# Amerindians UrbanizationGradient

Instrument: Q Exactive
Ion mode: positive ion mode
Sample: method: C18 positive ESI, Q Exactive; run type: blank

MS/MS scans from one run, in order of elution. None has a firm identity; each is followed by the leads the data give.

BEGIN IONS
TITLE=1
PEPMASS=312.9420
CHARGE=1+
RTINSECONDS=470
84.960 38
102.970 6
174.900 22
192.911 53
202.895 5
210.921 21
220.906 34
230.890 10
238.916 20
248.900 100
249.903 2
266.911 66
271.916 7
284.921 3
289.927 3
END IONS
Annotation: Likely inorganic or metal-containing ion. Confidence 0.80.

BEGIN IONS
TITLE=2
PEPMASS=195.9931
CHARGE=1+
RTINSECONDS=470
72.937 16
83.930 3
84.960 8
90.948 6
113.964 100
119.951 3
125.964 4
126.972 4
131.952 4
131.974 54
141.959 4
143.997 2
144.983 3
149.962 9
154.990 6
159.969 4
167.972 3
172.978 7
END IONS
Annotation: Likely inorganic or metal-containing ion. Confidence 0.80.

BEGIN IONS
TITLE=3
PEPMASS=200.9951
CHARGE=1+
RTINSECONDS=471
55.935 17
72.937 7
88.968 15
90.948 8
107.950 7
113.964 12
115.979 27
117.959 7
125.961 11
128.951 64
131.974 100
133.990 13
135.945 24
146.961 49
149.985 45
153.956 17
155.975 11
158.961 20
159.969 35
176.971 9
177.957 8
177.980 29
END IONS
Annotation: Likely inorganic or metal-containing ion. Confidence 0.80.

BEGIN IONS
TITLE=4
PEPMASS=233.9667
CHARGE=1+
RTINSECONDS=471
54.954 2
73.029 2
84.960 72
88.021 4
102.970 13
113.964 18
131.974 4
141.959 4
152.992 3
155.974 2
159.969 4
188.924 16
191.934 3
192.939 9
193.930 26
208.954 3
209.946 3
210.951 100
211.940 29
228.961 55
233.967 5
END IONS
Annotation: Likely inorganic or metal-containing ion. Confidence 0.80.

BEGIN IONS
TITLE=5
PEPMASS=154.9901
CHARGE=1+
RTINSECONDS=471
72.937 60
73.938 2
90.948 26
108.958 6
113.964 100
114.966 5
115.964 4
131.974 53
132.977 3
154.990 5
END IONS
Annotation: Likely inorganic or metal-containing ion. Confidence 0.80.

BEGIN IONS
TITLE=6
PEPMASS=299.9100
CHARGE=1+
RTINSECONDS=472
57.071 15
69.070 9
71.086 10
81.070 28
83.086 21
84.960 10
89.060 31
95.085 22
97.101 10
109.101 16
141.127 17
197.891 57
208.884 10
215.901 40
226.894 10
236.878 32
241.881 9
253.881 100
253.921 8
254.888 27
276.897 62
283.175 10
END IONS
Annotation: Likely inorganic or metal-containing ion. A better scan would help confirm this. Confidence 0.72.

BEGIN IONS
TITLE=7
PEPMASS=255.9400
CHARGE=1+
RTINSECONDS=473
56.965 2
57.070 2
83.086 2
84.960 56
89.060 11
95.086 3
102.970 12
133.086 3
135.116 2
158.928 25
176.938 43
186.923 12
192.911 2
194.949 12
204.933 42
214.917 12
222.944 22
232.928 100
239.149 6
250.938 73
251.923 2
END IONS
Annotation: Likely inorganic or metal-containing ion. Confidence 0.80.

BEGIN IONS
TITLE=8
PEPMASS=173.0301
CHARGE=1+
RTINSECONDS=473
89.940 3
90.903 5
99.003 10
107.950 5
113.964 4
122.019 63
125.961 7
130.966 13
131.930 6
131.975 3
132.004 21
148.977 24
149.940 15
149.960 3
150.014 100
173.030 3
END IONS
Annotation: Likely inorganic or metal-containing ion. Confidence 0.80.
